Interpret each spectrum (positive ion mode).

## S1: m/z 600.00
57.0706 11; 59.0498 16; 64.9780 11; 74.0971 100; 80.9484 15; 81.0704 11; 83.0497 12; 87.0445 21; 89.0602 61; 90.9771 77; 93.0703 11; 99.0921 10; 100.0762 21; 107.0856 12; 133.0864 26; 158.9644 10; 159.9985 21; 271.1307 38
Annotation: Low-mass fragments fit 133.0864 C6H13O3+, 107.0856 C8H11+, 100.0762 C5H10NO+, 89.0602 C4H9O2+, 87.0445 C4H7O2+, 83.0497 C5H7O+, 81.0704 C6H9+, 74.0971 C4H12N+. No formula scored well. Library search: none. Retention 7.8 min.

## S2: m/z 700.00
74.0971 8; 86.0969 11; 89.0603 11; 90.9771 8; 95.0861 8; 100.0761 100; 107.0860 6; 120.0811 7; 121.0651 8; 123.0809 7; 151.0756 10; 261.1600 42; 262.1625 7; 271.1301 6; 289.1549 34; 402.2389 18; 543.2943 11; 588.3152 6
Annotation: Low-mass fragments fit 123.0809 C8H11O+, 121.0651 C8H9O+, 120.0811 C8H10N+, 107.0860 C8H11+, 100.0761 C5H10NO+, 95.0861 C7H11+, 89.0603 C4H9O2+, 86.0969 C5H12N+. No formula scored well. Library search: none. Retention 7.8 min.

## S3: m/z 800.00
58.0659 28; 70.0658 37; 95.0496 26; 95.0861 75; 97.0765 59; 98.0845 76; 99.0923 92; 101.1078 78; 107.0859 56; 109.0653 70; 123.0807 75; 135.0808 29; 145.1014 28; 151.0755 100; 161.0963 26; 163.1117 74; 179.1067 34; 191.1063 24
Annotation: Low-mass fragments fit 163.1117 C11H15O+, 123.0807 C8H11O+, 109.0653 C7H9O+, 107.0859 C8H11+, 101.1078 C5H13N2+, 99.0923 C5H11N2+, 97.0765 C5H9N2+, 95.0861 C7H11+. No formula scored well. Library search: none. Retention 7.8 min.

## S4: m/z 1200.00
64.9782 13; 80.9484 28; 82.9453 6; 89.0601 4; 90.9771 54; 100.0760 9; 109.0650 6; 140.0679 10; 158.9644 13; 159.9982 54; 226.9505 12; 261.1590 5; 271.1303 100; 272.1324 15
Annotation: Low-mass fragments fit 109.0650 C7H9O+, 100.0760 C5H10NO+. No formula scored well. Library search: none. Retention 7.8 min.

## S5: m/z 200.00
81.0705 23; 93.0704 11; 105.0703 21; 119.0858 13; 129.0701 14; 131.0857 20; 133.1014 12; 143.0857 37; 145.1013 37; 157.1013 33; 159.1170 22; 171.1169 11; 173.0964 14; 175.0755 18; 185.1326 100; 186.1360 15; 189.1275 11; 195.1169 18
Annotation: Reads as inorganic or metal-containing ion. A better scan would help confirm this. (p = 0.78). Retention 7.8 min.

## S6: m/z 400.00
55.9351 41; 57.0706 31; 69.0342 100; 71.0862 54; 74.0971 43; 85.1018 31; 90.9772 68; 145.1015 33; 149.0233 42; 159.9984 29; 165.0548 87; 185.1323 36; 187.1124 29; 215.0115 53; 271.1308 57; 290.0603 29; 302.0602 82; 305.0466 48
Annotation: Low-mass fragments fit 145.1015 C11H13+, 85.1018 C6H13+, 74.0971 C4H12N+. No formula scored well. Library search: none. Retention 7.8 min.

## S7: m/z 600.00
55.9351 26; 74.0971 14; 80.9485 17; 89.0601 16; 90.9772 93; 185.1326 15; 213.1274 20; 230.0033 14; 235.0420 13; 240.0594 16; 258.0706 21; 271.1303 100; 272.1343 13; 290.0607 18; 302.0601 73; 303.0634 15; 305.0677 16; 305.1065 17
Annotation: Low-mass fragments fit 89.0601 C4H9O2+, 74.0971 C4H12N+. No formula scored well. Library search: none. Retention 7.9 min.

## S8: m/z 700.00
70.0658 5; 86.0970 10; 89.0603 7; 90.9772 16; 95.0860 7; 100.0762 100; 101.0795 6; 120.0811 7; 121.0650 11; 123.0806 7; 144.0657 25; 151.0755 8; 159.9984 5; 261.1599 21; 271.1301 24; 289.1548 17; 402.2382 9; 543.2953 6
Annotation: Low-mass fragments fit 144.0657 C6H10NO3+, 123.0806 C8H11O+, 121.0650 C8H9O+, 120.0811 C8H10N+, 100.0762 C5H10NO+, 95.0860 C7H11+, 89.0603 C4H9O2+, 86.0970 C5H12N+. No formula scored well. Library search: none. Retention 7.9 min.

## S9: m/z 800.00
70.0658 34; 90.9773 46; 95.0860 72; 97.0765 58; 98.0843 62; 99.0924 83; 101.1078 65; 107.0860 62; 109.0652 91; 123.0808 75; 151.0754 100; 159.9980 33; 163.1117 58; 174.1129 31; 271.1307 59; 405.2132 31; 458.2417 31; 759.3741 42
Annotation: Low-mass fragments fit 163.1117 C11H15O+, 123.0808 C8H11O+, 109.0652 C7H9O+, 107.0860 C8H11+, 101.1078 C5H13N2+, 99.0924 C5H11N2+, 97.0765 C5H9N2+, 95.0860 C7H11+. No formula scored well. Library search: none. Retention 7.9 min.

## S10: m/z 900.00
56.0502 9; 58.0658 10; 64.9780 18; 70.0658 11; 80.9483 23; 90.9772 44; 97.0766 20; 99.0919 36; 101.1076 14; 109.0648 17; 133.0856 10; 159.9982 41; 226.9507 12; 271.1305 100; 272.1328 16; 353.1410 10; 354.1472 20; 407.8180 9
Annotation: Low-mass fragments fit 109.0648 C7H9O+, 101.1076 C5H13N2+, 99.0919 C5H11N2+, 97.0766 C5H9N2+, 70.0658 C4H8N+, 58.0658 C3H8N+. No formula scored well. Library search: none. Retention 7.9 min.

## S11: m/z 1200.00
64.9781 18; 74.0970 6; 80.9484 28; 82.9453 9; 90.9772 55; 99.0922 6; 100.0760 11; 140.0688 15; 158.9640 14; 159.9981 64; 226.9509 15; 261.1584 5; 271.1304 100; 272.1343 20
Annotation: Low-mass fragments fit 100.0760 C5H10NO+, 99.0922 C5H11N2+, 74.0970 C4H12N+. No formula scored well. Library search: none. Retention 7.9 min.

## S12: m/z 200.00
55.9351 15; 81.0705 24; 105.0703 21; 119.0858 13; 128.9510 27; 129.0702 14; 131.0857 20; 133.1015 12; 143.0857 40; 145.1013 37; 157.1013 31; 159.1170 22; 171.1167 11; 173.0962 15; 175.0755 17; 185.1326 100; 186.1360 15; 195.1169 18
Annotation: Reads as inorganic or metal-containing ion. A better scan would help confirm this. (p = 0.78). Retention 7.9 min.

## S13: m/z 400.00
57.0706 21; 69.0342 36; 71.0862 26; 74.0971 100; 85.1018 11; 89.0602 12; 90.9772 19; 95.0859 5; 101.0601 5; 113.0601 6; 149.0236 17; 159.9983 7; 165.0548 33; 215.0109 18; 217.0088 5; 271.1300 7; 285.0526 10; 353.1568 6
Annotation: Low-mass fragments fit 113.0601 C6H9O2+, 101.0601 C5H9O2+, 89.0602 C4H9O2+, 85.1018 C6H13+, 74.0971 C4H12N+, 71.0862 C5H11+. No formula scored well. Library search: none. Retention 7.9 min.

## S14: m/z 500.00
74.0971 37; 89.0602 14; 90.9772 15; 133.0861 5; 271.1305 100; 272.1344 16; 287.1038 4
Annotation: Low-mass fragments fit 89.0602 C4H9O2+, 74.0971 C4H12N+. No formula scored well. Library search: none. Retention 7.9 min.

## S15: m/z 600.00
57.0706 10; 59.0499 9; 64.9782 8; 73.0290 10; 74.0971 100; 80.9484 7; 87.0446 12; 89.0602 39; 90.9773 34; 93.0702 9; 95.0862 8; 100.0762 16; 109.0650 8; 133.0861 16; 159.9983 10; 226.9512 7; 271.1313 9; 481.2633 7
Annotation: Low-mass fragments fit 133.0861 C6H13O3+, 109.0650 C7H9O+, 100.0762 C5H10NO+, 93.0702 C7H9+, 89.0602 C4H9O2+, 87.0446 C4H7O2+, 74.0971 C4H12N+, 73.0290 C3H5O2+. No formula scored well. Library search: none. Retention 7.9 min.

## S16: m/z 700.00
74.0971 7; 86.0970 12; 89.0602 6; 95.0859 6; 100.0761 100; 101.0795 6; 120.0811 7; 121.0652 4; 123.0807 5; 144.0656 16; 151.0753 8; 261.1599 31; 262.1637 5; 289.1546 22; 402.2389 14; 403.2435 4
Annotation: Low-mass fragments fit 144.0656 C6H10NO3+, 120.0811 C8H10N+, 100.0761 C5H10NO+, 95.0859 C7H11+, 89.0602 C4H9O2+, 86.0970 C5H12N+, 74.0971 C4H12N+. No formula scored well. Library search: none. Retention 7.9 min.

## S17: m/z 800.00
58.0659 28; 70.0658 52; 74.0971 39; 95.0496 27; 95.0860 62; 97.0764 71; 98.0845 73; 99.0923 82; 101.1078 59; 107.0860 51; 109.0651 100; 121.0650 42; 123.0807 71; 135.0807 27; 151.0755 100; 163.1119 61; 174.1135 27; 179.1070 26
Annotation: Low-mass fragments fit 163.1119 C11H15O+, 123.0807 C8H11O+, 109.0651 C7H9O+, 101.1078 C5H13N2+, 99.0923 C5H11N2+, 97.0764 C5H9N2+, 95.0860 C7H11+, 70.0658 C4H8N+. No formula scored well. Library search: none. Retention 7.9 min.

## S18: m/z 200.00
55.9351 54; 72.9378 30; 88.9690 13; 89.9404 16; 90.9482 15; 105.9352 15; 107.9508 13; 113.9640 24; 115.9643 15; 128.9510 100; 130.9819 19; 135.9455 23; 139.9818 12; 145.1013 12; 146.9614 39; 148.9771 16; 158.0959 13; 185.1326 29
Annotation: Reads as inorganic or metal-containing ion. (p = 0.80). Retention 7.9 min.

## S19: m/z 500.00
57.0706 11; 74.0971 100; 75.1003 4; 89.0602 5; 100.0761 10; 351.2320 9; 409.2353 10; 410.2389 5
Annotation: Low-mass fragments fit 100.0761 C5H10NO+, 74.0971 C4H12N+. No formula scored well. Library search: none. Retention 7.9 min.

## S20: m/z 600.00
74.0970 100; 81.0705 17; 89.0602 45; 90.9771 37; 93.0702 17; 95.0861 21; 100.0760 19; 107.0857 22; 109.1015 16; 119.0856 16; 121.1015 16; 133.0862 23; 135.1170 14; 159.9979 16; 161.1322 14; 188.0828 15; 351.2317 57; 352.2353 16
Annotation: Low-mass fragments fit 133.0862 C6H13O3+, 107.0857 C8H11+, 100.0760 C5H10NO+, 95.0861 C7H11+, 93.0702 C7H9+, 89.0602 C4H9O2+, 81.0705 C6H9+, 74.0970 C4H12N+. No formula scored well. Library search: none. Retention 7.9 min.

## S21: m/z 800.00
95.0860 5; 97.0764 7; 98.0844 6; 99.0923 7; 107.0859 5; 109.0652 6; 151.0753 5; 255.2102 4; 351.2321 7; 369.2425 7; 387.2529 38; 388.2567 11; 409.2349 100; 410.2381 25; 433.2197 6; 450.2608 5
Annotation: Low-mass fragments fit 109.0652 C7H9O+, 107.0859 C8H11+, 99.0923 C5H11N2+, 97.0764 C5H9N2+, 95.0860 C7H11+. No formula scored well. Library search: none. Retention 7.9 min.

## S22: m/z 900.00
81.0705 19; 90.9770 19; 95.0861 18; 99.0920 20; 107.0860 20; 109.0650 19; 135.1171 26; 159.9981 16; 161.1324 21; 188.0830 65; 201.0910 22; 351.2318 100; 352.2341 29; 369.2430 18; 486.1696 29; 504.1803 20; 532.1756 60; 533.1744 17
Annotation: Low-mass fragments fit 161.1324 C12H17+, 135.1171 C10H15+, 109.0650 C7H9O+, 107.0860 C8H11+, 99.0920 C5H11N2+, 95.0861 C7H11+, 81.0705 C6H9+. No formula scored well. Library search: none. Retention 7.9 min.

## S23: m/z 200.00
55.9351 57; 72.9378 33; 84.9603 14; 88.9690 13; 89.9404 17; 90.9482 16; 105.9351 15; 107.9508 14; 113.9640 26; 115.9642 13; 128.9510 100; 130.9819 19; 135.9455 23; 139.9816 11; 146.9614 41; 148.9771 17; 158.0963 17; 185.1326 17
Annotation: Reads as inorganic or metal-containing ion. (p = 0.80). Retention 7.9 min.

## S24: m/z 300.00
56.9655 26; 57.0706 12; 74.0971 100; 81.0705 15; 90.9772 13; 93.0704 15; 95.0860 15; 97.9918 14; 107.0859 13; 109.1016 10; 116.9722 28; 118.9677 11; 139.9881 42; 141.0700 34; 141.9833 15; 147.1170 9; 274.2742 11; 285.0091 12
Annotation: Low-mass fragments fit 95.0860 C7H11+, 93.0704 C7H9+, 81.0705 C6H9+, 74.0971 C4H12N+. No formula scored well. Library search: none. Retention 8.0 min.

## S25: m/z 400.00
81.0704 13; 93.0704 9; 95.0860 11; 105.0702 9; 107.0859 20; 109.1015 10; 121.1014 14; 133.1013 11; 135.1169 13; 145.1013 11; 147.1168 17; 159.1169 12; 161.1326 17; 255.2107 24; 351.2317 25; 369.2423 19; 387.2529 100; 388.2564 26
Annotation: Low-mass fragments fit 161.1326 C12H17+, 159.1169 C12H15+, 147.1168 C11H15+, 135.1169 C10H15+, 121.1014 C9H13+, 107.0859 C8H11+, 95.0860 C7H11+, 81.0704 C6H9+. No formula scored well. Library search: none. Retention 8.0 min.

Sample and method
MS platform: Q Exactive HF
Preparation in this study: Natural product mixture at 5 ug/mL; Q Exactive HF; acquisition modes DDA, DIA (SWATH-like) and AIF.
Sample: material: mixture of natural product standards; method: data-independent acquisition (DIA/SWATH), Q Exactive HF; run type: standard; dose: 5 ug/mL
Data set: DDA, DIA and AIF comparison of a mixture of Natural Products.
Tags: DDA MS/MS, DIA, AIF, Natural Products
